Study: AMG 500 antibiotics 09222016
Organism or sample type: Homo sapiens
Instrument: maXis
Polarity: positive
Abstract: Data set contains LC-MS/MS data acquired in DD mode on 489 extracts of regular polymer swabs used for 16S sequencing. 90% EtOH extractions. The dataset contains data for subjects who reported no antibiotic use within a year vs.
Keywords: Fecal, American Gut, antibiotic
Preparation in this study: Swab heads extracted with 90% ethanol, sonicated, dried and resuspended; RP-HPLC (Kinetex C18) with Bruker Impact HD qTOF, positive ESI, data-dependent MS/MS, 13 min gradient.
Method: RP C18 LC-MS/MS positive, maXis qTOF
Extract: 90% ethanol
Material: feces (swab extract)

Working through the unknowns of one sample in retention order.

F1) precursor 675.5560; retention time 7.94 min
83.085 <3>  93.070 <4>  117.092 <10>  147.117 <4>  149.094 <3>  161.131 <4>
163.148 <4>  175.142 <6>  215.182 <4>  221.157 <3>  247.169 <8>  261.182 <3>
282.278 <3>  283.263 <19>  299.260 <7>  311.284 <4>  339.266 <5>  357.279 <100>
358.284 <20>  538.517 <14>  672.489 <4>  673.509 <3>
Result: Likely formula C42H74O6 ([M+H]+, ion C42H75O6+). Class: Steroids and steroid derivatives. A better scan would help confirm this. (p = 0.83).
Ranked candidates for C42H74O6 [M+H]+: 7% CCCCCCC(O)CCCCCCCCCCC(=O)OC1CCC2(C)C(CCC3C2CC(O)C2(C)C(C(C)CCC(=O)O)CCC32)C1 (in silico); 5% CCCCCCC(O)CCCCCCCCCCC(=O)OC1CCC2(C)C(C1)CC(O)C1C2CCC2(C)C(C(C)CCC(=O)O)CCC12 (in silico); 88% not listed

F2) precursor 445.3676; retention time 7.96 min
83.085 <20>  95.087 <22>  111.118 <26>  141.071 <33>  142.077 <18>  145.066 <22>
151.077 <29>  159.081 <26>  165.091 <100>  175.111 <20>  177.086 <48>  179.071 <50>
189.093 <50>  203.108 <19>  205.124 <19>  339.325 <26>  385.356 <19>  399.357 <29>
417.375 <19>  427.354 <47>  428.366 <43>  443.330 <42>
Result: By mass alone: 141.071 C11H9+, 83.085 C6H11+. No formula scored well. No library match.

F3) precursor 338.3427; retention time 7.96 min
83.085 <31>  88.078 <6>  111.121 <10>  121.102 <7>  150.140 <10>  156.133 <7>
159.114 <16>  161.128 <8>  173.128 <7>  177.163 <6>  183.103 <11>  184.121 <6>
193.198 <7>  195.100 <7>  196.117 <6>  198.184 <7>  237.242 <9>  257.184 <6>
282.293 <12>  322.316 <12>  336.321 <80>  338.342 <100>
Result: Composition C22H44NO+; not identified further. A better scan would help confirm this.

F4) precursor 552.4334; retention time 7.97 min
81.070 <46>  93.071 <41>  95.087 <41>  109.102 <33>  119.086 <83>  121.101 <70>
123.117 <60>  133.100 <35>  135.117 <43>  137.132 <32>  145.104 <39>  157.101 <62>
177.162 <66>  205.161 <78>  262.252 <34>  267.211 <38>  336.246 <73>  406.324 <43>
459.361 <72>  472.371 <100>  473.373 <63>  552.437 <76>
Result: By mass alone: 135.117 C10H15+, 123.117 C9H15+, 121.101 C9H13+, 119.086 C9H11+, 81.070 C6H9+. No formula scored well. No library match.

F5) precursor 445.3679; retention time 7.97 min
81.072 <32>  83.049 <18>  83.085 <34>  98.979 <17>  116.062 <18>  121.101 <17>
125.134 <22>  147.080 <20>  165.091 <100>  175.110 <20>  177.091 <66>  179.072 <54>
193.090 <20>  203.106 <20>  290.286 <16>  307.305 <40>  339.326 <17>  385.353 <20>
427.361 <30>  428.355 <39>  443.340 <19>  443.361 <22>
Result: Composition C29H49O3+; not identified further.

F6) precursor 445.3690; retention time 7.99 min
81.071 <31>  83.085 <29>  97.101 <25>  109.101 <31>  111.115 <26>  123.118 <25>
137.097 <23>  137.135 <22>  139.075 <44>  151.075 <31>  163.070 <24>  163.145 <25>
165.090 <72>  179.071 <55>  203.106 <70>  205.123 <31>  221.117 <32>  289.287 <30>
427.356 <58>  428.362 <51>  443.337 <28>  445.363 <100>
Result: By mass alone: 137.097 C9H13O+, 109.101 C8H13+, 97.101 C7H13+, 83.085 C6H11+. No formula scored well. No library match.

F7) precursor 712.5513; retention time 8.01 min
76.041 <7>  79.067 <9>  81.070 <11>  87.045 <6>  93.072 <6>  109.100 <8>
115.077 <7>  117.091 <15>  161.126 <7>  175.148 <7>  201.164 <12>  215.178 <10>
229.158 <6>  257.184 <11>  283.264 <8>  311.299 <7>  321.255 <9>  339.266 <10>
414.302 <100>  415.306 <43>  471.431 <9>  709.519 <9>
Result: Likely formula C44H73NO6 ([M+H]+, ion C44H74NO6+). (p = 0.73).
Ranked candidates for C44H73NO6 [M+H]+: 35% CCCCCC=CCC=CCCCCCCCC(=O)OC1CCC2(C)C(CCC3C2CC(O)C2(C)C(C(C)CCC(=O)NCC(=O)O)CCC32)C1; 65% not listed

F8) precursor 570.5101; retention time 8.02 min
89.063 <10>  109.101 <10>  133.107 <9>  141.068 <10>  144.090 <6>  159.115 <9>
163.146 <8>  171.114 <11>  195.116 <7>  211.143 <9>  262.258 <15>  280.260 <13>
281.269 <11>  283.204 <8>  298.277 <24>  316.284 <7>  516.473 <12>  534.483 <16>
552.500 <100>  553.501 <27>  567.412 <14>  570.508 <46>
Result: Neutral losses: H2O to 552.500. Fragment formulas: 552.500 C34H66NO4+, 195.116 C15H15+, 109.101 C8H13+. Probably Cer 34:1;O4, C34H67NO5, as [M+H]+.

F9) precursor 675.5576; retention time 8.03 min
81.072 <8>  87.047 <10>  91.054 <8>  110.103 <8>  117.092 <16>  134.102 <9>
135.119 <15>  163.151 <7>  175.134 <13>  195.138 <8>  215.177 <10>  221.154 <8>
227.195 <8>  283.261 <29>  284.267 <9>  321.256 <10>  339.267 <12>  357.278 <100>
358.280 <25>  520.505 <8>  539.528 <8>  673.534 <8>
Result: Assigned ions: 221.154 C14H21O2+, 195.138 C12H19O2+, 117.092 C6H13O2+, 91.054 C7H7+. Ion formula probably C42H75O6+.

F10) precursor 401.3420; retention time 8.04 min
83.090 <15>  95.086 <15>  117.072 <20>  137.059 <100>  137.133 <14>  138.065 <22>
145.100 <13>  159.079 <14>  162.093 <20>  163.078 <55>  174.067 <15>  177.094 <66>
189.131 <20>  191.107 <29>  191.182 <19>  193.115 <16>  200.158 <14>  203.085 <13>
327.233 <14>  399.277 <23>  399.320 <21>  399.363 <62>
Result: Peaks explained: 191.107 C12H15O2+, 137.133 C10H17+, 137.059 C8H9O2+, 95.086 C7H11+. Likely formula C27H44O2 ([M+H]+, ion C27H45O2+). Some main peaks are unassigned, so the spectrum may be mixed.

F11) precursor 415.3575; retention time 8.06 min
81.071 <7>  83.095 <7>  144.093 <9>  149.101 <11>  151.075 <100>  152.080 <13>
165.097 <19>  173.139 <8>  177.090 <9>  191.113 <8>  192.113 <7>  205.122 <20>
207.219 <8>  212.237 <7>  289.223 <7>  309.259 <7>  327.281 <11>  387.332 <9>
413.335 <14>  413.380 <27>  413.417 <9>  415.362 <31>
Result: Assigned ions: 205.122 C13H17O2+, 151.075 C9H11O2+. Ion formula probably C28H47O2+. Class: Prenol lipids. (p = 0.80).
Ranked candidates for C28H46O2 [M+H]+: 14% CC(C)=CCCC(C)CCCC(C)CCCC1(C)CCc2cc(O)c(C)c(C)c2O1; 13% CC(=CCCC1(C)CCc2cc(O)c(C)c(C)c2O1)CCCC(C)CCCC(C)C; 12% CC(=CCCC(C)CCCC1(C)CCc2cc(O)c(C)c(C)c2O1)CCCC(C)C; 9% CC(C)=CCCC(C)CCCC(C)CCCC1(C)CCc2c(C)c(O)cc(C)c2O1; 9% CC(=CCCC(C)CCCC1(C)CCc2c(C)c(O)cc(C)c2O1)CCCC(C)C; 43% not listed

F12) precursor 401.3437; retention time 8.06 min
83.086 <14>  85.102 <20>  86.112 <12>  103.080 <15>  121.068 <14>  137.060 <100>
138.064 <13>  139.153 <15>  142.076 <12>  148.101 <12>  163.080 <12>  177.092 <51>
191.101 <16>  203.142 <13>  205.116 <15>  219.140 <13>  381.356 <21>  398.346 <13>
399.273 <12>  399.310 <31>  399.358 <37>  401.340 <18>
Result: By mass alone: 137.060 C8H9O2+, 85.102 C6H13+. No formula scored well. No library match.

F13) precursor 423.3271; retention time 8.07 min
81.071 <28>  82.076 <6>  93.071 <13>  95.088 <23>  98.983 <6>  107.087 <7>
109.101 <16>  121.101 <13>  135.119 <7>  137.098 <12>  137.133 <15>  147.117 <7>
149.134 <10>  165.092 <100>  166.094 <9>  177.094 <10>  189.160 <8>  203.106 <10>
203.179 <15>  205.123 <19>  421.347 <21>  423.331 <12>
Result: Composition C29H43O2+; not identified further. A better scan would help confirm this. (p = 0.97).
Ranked candidates: 30% Vatiquinone, CC(C)=CCCC(C)=CCCC(C)=CCCC(C)(O)CCC1=C(C)C(=O)C(C)=C(C)C1=O as [M+H-H2O]+; 13% CC(C)=CCCC(C)=CC=CC(C)=CCCC1(C)CCc2c(C)c(O)c(C)c(C)c2O1 as [M+H]+; 57% not listed

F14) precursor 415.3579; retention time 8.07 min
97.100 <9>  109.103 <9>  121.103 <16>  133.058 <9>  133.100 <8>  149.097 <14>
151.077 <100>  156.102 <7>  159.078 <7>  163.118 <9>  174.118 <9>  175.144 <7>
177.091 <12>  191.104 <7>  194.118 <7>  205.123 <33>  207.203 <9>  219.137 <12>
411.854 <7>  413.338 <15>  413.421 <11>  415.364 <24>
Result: Ion formula probably C28H47O2+. A better scan would help confirm this.

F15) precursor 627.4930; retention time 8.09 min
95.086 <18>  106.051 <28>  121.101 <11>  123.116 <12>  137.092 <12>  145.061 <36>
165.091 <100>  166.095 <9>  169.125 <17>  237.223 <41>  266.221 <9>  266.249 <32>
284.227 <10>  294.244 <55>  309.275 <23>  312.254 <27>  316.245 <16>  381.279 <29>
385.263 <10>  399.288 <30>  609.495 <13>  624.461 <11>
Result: By mass alone: 165.091 C10H13O2+, 145.061 C5H9N2O3+. No formula scored well. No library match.
